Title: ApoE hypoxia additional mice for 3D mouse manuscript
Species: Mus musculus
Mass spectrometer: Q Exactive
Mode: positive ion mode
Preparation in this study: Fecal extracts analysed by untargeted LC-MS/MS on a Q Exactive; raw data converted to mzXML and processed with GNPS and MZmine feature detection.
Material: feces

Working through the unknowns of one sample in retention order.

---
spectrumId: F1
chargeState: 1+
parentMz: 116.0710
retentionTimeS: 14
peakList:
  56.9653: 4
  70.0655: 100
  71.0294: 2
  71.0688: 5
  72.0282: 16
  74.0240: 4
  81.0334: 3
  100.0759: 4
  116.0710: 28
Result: Ion C5H10NO2+, likely [M+H]+ of C5H9NO2; structure open. Likely class: Carboxylic acids and derivatives. Confidence 0.85.
Ranked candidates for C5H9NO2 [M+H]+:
44% Proline, O=C(O)C1CCCN1
56% none of these
Annotated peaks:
m/z 116.0710 C5H10NO2+ precursor
m/z 74.0240 C2H4NO2+ (loss of C3H6)
m/z 70.0655 C4H8N+ (loss of CH2O2)

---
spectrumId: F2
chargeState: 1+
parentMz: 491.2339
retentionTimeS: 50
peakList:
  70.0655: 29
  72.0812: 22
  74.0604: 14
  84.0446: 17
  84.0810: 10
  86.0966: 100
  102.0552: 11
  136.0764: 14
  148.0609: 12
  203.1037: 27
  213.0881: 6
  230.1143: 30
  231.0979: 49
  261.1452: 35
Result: Ion C20H35N4O10+, likely [M+H]+ of C20H34N4O10; structure open. Likely class: Polypeptides. Confidence 0.89.
Annotated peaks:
m/z 261.1452 C11H21N2O5+
m/z 231.0979 C9H15N2O5+
m/z 230.1143 C9H16N3O4+
m/z 213.0881 C9H13N2O4+
m/z 203.1037 C8H15N2O4+
m/z 148.0609 C5H10NO4+
m/z 136.0764 C8H10NO+
m/z 102.0552 C4H8NO2+
m/z 86.0966 C5H12N+
m/z 84.0810 C5H10N+
m/z 84.0446 C4H6NO+
m/z 74.0604 C3H8NO+
m/z 72.0812 C4H10N+
m/z 70.0655 C4H8N+

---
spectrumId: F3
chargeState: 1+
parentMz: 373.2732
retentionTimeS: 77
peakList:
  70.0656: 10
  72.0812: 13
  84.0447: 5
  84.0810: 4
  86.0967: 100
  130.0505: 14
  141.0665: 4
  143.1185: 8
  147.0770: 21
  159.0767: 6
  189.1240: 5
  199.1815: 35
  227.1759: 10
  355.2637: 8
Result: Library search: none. No confident formula. Low-mass fragments fit 159.0767 C6H11N2O3+, 147.0770 C5H11N2O3+, 143.1185 C7H15N2O+, 130.0505 C5H8NO3+, 86.0967 C5H12N+, 72.0812 C4H10N+, 70.0656 C4H8N+.

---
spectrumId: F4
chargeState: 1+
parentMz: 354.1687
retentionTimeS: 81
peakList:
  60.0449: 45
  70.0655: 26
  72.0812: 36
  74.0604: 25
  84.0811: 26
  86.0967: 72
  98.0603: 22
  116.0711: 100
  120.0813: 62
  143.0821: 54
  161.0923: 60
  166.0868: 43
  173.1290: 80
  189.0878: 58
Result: Likely Ser-Thr-Phe, CC(O)C(NC(=O)C(N)CO)C(=O)NC(Cc1ccccc1)C(=O)O or a close isomer (C16H23N3O6, [M+H]+). Likely class: Polypeptides. Confidence 0.72.
Ranked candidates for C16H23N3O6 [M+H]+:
72% Ser-Thr-Phe, CC(O)C(NC(=O)C(N)CO)C(=O)NC(Cc1ccccc1)C(=O)O
28% none of these
Annotated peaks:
m/z 189.0878 C7H13N2O4+
m/z 173.1290 C8H17N2O2+
m/z 166.0868 C9H12NO2+
m/z 161.0923 C6H13N2O3+
m/z 143.0821 C6H11N2O2+
m/z 120.0813 C8H10N+
m/z 116.0711 C5H10NO2+
m/z 98.0603 C5H8NO+
m/z 86.0967 C5H12N+
m/z 84.0811 C5H10N+
m/z 74.0604 C3H8NO+
m/z 72.0812 C4H10N+
m/z 70.0655 C4H8N+
m/z 60.0449 C2H6NO+

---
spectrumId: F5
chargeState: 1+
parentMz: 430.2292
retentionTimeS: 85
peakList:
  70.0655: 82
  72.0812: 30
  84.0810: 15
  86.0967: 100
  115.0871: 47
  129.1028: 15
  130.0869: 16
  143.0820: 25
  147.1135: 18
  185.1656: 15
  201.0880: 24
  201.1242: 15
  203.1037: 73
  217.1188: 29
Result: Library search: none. No confident formula. Low-mass fragments fit 147.1135 C6H15N2O2+, 143.0820 C6H11N2O2+, 130.0869 C6H12NO2+, 129.1028 C6H13N2O+, 115.0871 C5H11N2O+, 86.0967 C5H12N+, 84.0810 C5H10N+, 72.0812 C4H10N+, 70.0655 C4H8N+.

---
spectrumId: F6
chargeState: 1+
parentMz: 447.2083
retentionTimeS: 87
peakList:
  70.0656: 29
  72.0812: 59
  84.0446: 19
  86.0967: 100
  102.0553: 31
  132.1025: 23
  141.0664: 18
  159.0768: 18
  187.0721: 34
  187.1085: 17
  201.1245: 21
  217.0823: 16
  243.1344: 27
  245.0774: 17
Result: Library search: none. No confident formula. Low-mass fragments fit 159.0768 C6H11N2O3+, 141.0664 C6H9N2O2+, 132.1025 C6H14NO2+, 102.0553 C4H8NO2+, 86.0967 C5H12N+, 84.0446 C4H6NO+, 72.0812 C4H10N+, 70.0656 C4H8N+.

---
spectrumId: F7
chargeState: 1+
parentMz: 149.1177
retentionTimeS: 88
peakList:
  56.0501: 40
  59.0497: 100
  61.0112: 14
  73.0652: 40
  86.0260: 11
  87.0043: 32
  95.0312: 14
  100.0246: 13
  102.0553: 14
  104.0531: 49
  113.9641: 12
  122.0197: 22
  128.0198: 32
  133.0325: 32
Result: Ion formula probably C7H17O3+. Much of the strong signal is not assigned to this ion.

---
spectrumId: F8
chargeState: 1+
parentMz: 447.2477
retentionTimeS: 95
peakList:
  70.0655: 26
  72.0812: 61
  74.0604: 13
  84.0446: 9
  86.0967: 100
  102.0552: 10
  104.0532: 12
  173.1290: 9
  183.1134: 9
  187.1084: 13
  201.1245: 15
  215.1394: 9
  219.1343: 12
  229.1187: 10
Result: Ion C19H35N4O8+, likely [M+H]+ of C19H34N4O8; structure open. Confidence 0.84.
Annotated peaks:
m/z 229.1187 C10H17N2O4+
m/z 219.1343 C9H19N2O4+
m/z 215.1394 C10H19N2O3+
m/z 201.1245 C9H17N2O3+
m/z 187.1084 C8H15N2O3+
m/z 183.1134 C9H15N2O2+
m/z 173.1290 C8H17N2O2+
m/z 102.0552 C4H8NO2+
m/z 86.0967 C5H12N+
m/z 84.0446 C4H6NO+
m/z 74.0604 C3H8NO+
m/z 72.0812 C4H10N+
m/z 70.0655 C4H8N+

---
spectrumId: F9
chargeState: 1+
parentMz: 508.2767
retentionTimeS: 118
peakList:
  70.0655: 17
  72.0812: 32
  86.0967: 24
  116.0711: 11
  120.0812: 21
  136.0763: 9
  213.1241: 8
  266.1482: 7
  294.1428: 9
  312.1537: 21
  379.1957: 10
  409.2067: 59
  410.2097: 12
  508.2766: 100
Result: Ion C22H39N5NaO7+, likely [M+Na]+ of C22H39N5O7; structure open. This ion alone may not settle the call. Confidence 0.77.
Annotated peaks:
m/z 508.2766 C22H39N5NaO7+ precursor
m/z 409.2067 C17H30N4NaO6+ (loss of C5H9NO)
m/z 379.1957 C16H28N4NaO5+
m/z 312.1537 C12H23N3NaO5+
m/z 266.1482 C11H21N3NaO3+
m/z 213.1241 C10H17N2O3+
m/z 136.0763 C8H10NO+
m/z 120.0812 C8H10N+
m/z 116.0711 C5H10NO2+
m/z 86.0967 C5H12N+
m/z 72.0812 C4H10N+
m/z 70.0655 C4H8N+

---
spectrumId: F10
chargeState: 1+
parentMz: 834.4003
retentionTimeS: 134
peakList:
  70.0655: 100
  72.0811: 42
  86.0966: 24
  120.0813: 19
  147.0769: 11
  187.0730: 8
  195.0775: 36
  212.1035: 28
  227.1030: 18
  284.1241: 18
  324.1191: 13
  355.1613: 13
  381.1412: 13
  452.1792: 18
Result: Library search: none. No confident formula. Low-mass fragments fit 147.0769 C5H11N2O3+, 120.0813 C8H10N+, 86.0966 C5H12N+, 72.0811 C4H10N+, 70.0655 C4H8N+.

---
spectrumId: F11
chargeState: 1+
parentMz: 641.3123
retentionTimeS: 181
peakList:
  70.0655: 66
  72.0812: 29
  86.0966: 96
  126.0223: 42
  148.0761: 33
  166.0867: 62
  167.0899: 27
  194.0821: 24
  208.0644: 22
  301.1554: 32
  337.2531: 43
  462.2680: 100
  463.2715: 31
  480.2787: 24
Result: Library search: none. No confident formula. Low-mass fragments fit 86.0966 C5H12N+, 72.0812 C4H10N+, 70.0655 C4H8N+.

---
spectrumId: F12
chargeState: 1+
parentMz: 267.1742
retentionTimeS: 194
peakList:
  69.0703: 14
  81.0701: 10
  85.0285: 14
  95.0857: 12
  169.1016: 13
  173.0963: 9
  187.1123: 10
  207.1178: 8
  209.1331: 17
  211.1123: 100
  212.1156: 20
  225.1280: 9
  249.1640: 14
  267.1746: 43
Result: Ion formula probably C19H23O+. Confidence 0.88.
Annotated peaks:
m/z 267.1746 C19H23O+ precursor
m/z 249.1640 C19H21+ (loss of H2O)
m/z 225.1280 C16H17O+ (loss of C3H6)
m/z 211.1123 C15H15O+ (loss of C4H8)
m/z 209.1331 C16H17+ (loss of C3H6O)
m/z 207.1178 C16H15+ (loss of C3H8O)
m/z 187.1123 C13H15O+ (loss of C6H8)
m/z 173.0963 C12H13O+ (loss of C7H10)
m/z 169.1016 C13H13+ (loss of C6H10O)
m/z 95.0857 C7H11+
m/z 81.0701 C6H9+
m/z 69.0703 C5H9+

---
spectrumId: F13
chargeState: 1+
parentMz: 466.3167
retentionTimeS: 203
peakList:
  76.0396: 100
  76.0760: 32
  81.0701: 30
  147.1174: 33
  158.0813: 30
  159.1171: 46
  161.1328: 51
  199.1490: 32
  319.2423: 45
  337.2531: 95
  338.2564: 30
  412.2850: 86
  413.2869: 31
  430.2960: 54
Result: [M+H]+ of C26H43NO6; best candidate, uncertain: glycohyocholic acid, CC(CCC(=O)NCC(=O)O)C1CCC2C3C(O)C(O)C4CC(O)CCC4(C)C3CCC12C. Likely class: Steroids and steroid derivatives. Confidence 0.66.
Ranked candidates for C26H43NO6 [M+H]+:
66% glycohyocholic acid, CC(CCC(=O)NCC(=O)O)C1CCC2C3C(O)C(O)C4CC(O)CCC4(C)C3CCC12C
34% none of these
Annotated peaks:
m/z 430.2960 C26H40NO4+ (loss of 2 H2O)
m/z 412.2850 C26H38NO3+ (loss of 3 H2O)
m/z 337.2531 C24H33O+
m/z 319.2423 C24H31+
m/z 199.1490 C15H19+
m/z 161.1328 C12H17+
m/z 159.1171 C12H15+
m/z 158.0813 C7H12NO3+
m/z 147.1174 C11H15+
m/z 81.0701 C6H9+
m/z 76.0760 C3H10NO+
m/z 76.0396 C2H6NO2+

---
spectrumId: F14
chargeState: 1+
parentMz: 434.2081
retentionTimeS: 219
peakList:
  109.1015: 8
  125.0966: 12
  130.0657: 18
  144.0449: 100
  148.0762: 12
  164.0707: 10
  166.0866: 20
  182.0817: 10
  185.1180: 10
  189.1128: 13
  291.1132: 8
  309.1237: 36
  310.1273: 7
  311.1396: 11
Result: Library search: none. Candidate ion formulas, none certain: C25H28N3O4+ (score 0.68, explains 96%). The first would be C25H27N3O4 as [M+H]+. Assuming C25H28N3O4+: fragment formulas: 311.1396 C18H19N2O3+, 309.1237 C18H17N2O3+, 291.1132 C18H15N2O2+, 189.1128 C9H17O4+, 185.1180 C10H17O3+, 182.0817 C9H12NO3+, 166.0866 C9H12NO2+, 164.0707 C9H10NO2+, 148.0762 C9H10NO+, 144.0449 C9H6NO+, 130.0657 C9H8N+, 125.0966 C8H13O+, 109.1015 C8H13+.

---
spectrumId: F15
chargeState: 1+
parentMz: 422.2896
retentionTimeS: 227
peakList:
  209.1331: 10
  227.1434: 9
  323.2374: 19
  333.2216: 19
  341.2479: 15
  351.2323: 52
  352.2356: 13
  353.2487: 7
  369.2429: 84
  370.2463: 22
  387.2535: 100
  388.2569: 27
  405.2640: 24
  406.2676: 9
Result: Tentatively 3a-7,12-diketo-cholanic-acid, CC(CCC(=O)O)C1CCC2C3C(=O)CC4CC(O)CCC4(C)C3CC(=O)C12C or a related isomer (C24H36O5, [M+NH4]+). Likely class: Steroids and steroid derivatives. Confidence 0.66.
Ranked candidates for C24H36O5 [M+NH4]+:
34% 3a-7,12-diketo-cholanic-acid, CC(CCC(=O)O)C1CCC2C3C(=O)CC4CC(O)CCC4(C)C3CC(=O)C12C
5% 3alpha-Hydroxy-1,7-dioxo-5beta-cholan-24-oic Acid, CC(CCC(=O)O)C1CCC2C3C(=O)CC4CC(O)CC(=O)C4(C)C3CCC12C
3% CC(CCC(=O)O)C1CCC2C3CC(=O)C4CC(=O)CCC4(C)C3CC(O)C12C
58% none of these
Annotated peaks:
m/z 405.2640 C24H37O5+ (loss of NH3)
m/z 387.2535 C24H35O4+ (loss of H2O + NH3)
m/z 369.2429 C24H33O3+ (loss of 2 H2O + NH3)
m/z 351.2323 C24H31O2+ (loss of H9NO3)
m/z 341.2479 C23H33O2+ (loss of CH7NO3)
m/z 333.2216 C24H29O+ (loss of H11NO4)
m/z 323.2374 C23H31O+ (loss of CH9NO4)
m/z 227.1434 C16H19O+
m/z 209.1331 C16H17+

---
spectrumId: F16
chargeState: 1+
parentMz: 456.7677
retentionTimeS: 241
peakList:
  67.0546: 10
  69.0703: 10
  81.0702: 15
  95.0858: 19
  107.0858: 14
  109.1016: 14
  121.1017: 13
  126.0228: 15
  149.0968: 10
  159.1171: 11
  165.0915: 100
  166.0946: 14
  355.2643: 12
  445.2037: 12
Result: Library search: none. No confident formula. Low-mass fragments fit 159.1171 C12H15+, 149.0968 C10H13O+, 121.1017 C9H13+, 109.1016 C8H13+, 107.0858 C8H11+, 95.0858 C7H11+, 81.0702 C6H9+, 69.0703 C5H9+, 67.0546 C5H7+.

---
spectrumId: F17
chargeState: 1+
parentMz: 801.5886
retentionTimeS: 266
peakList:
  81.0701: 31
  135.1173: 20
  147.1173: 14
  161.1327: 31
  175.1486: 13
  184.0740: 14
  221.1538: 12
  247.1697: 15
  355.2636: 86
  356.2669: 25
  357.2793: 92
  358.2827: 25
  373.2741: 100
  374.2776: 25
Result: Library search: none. No confident formula. Low-mass fragments fit 161.1327 C12H17+, 147.1173 C11H15+, 135.1173 C10H15+, 81.0701 C6H9+.

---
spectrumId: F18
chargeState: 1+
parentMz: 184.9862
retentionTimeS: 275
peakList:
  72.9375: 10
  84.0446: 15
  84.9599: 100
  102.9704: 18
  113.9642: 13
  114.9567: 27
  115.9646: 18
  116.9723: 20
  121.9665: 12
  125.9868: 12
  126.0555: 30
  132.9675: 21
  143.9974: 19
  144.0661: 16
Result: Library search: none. No confident formula.

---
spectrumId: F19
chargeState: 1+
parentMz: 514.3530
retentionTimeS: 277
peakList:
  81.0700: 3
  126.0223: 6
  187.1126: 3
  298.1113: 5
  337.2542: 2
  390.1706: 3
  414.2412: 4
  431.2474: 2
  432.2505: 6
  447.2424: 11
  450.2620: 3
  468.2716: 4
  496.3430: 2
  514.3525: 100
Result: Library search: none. No confident formula. Mass differences fit H2O to 496.3430. Low-mass fragments fit 81.0700 C6H9+.

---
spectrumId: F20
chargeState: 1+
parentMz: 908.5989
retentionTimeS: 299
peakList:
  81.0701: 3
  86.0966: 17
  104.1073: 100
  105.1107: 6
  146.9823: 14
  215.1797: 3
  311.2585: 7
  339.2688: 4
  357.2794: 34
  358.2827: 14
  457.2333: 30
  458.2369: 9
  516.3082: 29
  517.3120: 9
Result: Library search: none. No confident formula. Low-mass fragments fit 104.1073 C5H14NO+, 86.0966 C5H12N+.

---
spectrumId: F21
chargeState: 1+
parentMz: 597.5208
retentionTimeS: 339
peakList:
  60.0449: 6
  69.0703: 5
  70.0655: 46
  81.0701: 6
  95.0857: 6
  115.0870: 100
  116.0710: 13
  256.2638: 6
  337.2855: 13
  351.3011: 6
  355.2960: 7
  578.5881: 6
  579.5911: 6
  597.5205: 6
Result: Ion C35H69N2O5+, likely [M+H]+ of C35H68N2O5; structure open. Likely class: Carboxylic acids and derivatives. Confidence 0.96.
Ranked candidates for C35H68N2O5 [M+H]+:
10% CCCCCCCCCCCCC(CC(=O)NC(CCCN)C(=O)O)OC(=O)CCCCCCCCCCCC(C)C (in silico)
5% CC(C)CCCCCCCCCCCC(=O)OC(CCCCCCCCCC(C)C)CC(=O)NC(CCCN)C(=O)O (in silico)
3% CCCCCCCCCCCCCCC(=O)OC(CCCCCCC)CCCCCCC(=O)NC(CCCN)C(=O)O
3% 5-amino-2-(9-undecanoyloxynonadecanoylamino)pentanoic acid, CCCCCCCCCCC(=O)OC(CCCCCCCCCC)CCCCCCCC(=O)NC(CCCN)C(=O)O
79% none of these
Annotated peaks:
m/z 597.5205 C35H69N2O5+ precursor
m/z 355.2960 C20H39N2O3+
m/z 351.3011 C21H39N2O2+
m/z 337.2855 C20H37N2O2+
m/z 256.2638 C16H34NO+
m/z 116.0710 C5H10NO2+
m/z 115.0870 C5H11N2O+
m/z 95.0857 C7H11+
m/z 81.0701 C6H9+
m/z 70.0655 C4H8N+
m/z 69.0703 C5H9+
m/z 60.0449 C2H6NO+

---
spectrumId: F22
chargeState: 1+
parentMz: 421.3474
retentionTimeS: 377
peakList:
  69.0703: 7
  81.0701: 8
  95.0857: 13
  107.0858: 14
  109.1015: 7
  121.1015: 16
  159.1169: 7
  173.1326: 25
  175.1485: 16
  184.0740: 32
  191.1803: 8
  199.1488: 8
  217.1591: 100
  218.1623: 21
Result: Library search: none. No confident formula. Low-mass fragments fit 173.1326 C13H17+, 159.1169 C12H15+, 121.1015 C9H13+, 109.1015 C8H13+, 107.0858 C8H11+, 95.0857 C7H11+, 81.0701 C6H9+, 69.0703 C5H9+.

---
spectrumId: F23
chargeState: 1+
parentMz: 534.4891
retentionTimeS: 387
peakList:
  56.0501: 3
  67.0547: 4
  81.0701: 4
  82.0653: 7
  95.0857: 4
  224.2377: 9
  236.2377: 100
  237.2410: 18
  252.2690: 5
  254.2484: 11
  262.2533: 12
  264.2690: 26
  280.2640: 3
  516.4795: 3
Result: Tentatively the lipid Cer 34:3;O2 (C34H63NO3, [M+H]+). Confidence 0.68.
Annotated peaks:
m/z 264.2690 C18H34N+
m/z 262.2533 C18H32N+
m/z 254.2484 C16H32NO+
m/z 252.2690 C17H34N+
m/z 236.2377 C16H30N+
m/z 224.2377 C15H30N+
m/z 82.0653 C5H8N+
m/z 81.0701 C6H9+

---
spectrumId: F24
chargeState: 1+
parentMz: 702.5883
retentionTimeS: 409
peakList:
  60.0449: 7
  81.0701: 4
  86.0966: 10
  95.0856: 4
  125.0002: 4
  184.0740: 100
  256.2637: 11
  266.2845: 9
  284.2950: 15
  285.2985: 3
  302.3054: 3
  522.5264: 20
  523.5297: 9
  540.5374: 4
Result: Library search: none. No confident formula. Mass differences fit C6H12O6 to 522.5264. Low-mass fragments fit 86.0966 C5H12N+, 60.0449 C2H6NO+.

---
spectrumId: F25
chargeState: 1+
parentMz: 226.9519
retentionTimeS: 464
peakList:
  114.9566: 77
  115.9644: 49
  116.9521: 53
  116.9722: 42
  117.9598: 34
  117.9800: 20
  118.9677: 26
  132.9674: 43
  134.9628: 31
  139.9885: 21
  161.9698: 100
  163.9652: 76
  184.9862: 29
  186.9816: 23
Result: Likely inorganic or metal-containing ion. Confidence 0.80.
